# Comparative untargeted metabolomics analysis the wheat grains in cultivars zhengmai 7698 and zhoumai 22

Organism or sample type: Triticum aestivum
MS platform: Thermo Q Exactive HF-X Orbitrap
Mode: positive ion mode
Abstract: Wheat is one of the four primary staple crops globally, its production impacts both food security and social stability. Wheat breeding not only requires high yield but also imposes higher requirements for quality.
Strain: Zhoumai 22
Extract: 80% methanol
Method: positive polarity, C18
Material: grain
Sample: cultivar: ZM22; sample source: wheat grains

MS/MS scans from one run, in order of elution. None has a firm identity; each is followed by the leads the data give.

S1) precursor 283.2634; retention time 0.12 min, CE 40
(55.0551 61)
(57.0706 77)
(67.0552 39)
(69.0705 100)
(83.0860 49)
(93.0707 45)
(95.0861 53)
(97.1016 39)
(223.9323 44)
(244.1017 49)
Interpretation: C18H35O2+; most likely C18H34O2 as [M+H]+. No structure assigned. Confidence 0.86. The spectrum may be mixed.
Peaks: m/z 97.1016 C7H13+; m/z 95.0861 C7H11+; m/z 93.0707 C7H9+; m/z 83.0860 C6H11+; m/z 69.0705 C5H9+; m/z 67.0552 C5H7+; m/z 57.0706 C4H9+; m/z 55.0551 C4H7+

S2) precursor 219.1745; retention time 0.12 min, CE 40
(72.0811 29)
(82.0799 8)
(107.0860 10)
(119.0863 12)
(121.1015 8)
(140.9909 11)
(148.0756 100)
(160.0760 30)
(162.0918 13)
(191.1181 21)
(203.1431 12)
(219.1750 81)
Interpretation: Tentative composition C15H23O+. This spectrum alone may not be enough to confirm it. The spectrum may be mixed.

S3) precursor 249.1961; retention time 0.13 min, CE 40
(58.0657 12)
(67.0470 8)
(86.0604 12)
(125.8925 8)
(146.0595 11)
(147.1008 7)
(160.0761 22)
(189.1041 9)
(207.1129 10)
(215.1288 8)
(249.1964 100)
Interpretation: Tentative composition C15H25N2O+. A better scan would help confirm this. The spectrum may be mixed.

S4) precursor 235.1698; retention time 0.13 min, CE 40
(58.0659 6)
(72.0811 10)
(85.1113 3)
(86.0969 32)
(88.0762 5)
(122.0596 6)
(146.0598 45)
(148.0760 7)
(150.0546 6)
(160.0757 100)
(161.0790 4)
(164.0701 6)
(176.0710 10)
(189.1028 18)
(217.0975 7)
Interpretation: By mass alone: 86.0969 C5H12N+, 72.0811 C4H10N+, 58.0659 C3H8N+. The spectrum may be mixed.

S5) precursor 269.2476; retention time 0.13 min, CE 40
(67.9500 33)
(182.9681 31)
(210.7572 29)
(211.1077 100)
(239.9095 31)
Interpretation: Tentative composition C17H33O2+. Some main peaks are unassigned, so the spectrum may be mixed. The spectrum may be mixed.

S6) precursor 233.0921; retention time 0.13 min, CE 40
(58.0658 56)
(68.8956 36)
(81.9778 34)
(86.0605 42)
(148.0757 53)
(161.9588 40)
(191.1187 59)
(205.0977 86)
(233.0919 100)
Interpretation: Tentative composition C12H13N2O3+. Confidence 0.53. The spectrum may be mixed.
Peaks: m/z 233.0919 C12H13N2O3+ precursor; m/z 205.0977 C11H13N2O2+ (CO lost); m/z 148.0757 C9H10NO+ (C3H3NO2 lost); m/z 86.0605 C4H8NO+; m/z 58.0658 C3H8N+

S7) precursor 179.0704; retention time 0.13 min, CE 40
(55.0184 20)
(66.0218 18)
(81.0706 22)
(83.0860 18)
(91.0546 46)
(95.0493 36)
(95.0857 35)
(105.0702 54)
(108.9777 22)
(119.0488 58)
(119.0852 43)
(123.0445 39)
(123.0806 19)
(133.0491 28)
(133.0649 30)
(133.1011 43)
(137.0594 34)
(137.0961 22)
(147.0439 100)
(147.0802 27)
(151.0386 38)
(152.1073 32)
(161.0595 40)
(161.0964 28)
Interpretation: Precursor loses H2O to 161.0595, CH4O to 147.0439, C2H4O2 to 119.0488, C2H2O3 to 105.0702. By mass alone: 123.0806 C8H11O+, 123.0445 C7H7O2+, 105.0702 C8H9+, 95.0493 C6H7O+, 91.0546 C7H7+, 81.0706 C6H9+, 55.0184 C3H3O+. The spectrum may be mixed.

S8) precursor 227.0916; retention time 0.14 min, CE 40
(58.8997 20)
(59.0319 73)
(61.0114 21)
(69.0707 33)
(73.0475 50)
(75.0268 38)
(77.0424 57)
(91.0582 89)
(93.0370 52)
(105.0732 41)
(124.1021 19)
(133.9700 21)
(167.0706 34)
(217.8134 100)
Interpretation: Tentative composition C11H15O5+. This ion alone may not settle the call. Some main peaks are unassigned, so the spectrum may be mixed. The spectrum may be mixed.

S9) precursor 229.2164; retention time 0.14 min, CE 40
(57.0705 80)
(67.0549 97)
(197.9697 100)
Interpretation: C14H29O2+; most likely C14H28O2 as [M+H]+. No structure assigned. Confidence 0.78. The spectrum may be mixed.
Ranked candidates for C14H28O2 [M+H]+: Myristic acid, CCCCCCCCCCCCCC(=O)O 30%; Hexyl octanoate, CCCCCCCC(=O)OCCCCCC 17%; 7,11-dimethyldodecanoic acid, CC(C)CCCC(C)CCCCCC(=O)O 6%; not listed 47%
Peaks: m/z 67.0549 C5H7+; m/z 57.0705 C4H9+

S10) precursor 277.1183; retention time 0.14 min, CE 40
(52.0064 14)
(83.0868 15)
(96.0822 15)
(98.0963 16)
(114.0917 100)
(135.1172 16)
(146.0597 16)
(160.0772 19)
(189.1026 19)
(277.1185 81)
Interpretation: Tentative composition C14H17N2O4+. Confidence 0.73. The spectrum may be mixed.
Peaks: m/z 277.1185 C14H17N2O4+ precursor; m/z 189.1026 C11H13N2O+ (C3H4O3 lost); m/z 146.0597 C9H8NO+; m/z 135.1172 C10H15+; m/z 114.0917 C6H12NO+; m/z 98.0963 C6H12N+; m/z 83.0868 C6H11+; m/z 52.0064 C2N2+•

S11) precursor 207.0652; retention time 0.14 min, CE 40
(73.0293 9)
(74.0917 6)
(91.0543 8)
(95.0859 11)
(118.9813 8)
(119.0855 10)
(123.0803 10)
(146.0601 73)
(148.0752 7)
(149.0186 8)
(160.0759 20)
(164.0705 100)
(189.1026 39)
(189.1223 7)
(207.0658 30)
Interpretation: Tentative composition C11H11O4+. This ion alone may not settle the call. The spectrum may be mixed.

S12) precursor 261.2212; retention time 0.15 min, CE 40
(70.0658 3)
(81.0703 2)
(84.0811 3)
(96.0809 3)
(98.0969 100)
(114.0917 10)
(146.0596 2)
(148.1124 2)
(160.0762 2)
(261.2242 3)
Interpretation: Ion formula C18H29O+; adduct and structure open. This ion alone may not settle the call. The spectrum may be mixed.

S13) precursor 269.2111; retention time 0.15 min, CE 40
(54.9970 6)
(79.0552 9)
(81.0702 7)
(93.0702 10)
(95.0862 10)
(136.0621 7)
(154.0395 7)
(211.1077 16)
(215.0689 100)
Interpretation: Tentative composition C16H29O3+. This spectrum alone may not be enough to confirm it. Some main peaks are unassigned, so the spectrum may be mixed. The spectrum may be mixed.

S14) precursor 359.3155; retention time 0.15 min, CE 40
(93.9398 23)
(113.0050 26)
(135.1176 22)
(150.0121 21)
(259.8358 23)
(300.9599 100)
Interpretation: Tentative composition C21H43O4+. Some main peaks are unassigned, so the spectrum may be mixed.

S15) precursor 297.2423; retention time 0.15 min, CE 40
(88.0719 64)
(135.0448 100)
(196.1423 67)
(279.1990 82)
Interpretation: Tentative composition C18H33O3+. Some main peaks are unassigned, so the spectrum may be mixed. The spectrum may be mixed.

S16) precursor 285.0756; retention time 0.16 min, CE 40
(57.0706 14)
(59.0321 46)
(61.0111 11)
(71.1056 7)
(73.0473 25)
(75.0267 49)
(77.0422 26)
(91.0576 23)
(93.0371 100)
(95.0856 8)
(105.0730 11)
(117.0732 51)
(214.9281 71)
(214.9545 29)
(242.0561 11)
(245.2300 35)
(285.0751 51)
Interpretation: By mass alone: 57.0706 C4H9+. The spectrum may be mixed.

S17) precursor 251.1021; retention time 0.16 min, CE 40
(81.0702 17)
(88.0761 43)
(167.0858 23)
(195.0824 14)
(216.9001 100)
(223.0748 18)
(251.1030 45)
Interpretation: By mass alone: 88.0761 C4H10NO+, 81.0702 C6H9+. The spectrum may be mixed.

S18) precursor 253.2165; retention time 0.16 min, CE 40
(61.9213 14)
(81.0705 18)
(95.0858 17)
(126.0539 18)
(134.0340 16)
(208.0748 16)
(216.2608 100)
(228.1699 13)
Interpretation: By mass alone: 95.0858 C7H11+, 81.0705 C6H9+. The spectrum may be mixed.

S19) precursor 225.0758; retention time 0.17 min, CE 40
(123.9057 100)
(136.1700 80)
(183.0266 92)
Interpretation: Tentative composition C11H13O5+. A better scan would help confirm this. Some main peaks are unassigned, so the spectrum may be mixed. The spectrum may be mixed.
